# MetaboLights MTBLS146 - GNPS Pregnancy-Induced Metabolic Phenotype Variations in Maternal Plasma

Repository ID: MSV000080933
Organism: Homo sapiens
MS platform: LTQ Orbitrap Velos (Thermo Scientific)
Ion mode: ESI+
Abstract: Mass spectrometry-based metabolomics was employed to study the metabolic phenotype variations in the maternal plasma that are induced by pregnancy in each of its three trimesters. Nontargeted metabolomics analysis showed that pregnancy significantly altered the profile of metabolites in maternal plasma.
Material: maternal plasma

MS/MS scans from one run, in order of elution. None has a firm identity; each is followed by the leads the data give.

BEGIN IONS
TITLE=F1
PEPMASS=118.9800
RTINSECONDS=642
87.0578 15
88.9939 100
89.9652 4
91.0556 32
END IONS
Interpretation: Reads as inorganic or metal-containing ion. This scan alone may not settle the call.

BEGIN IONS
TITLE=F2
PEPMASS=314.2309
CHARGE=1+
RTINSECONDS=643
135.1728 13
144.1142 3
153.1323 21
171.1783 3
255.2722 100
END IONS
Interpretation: Tentative composition C17H32NO4+. This scan alone may not settle the call. Much of the strong signal is not assigned to this ion.

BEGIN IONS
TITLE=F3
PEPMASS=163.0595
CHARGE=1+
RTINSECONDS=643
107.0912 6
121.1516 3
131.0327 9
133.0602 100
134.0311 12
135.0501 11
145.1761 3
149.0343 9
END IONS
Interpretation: Tentative composition C6H11O5+. This scan alone may not settle the call. Much of the strong signal is not assigned to this ion.
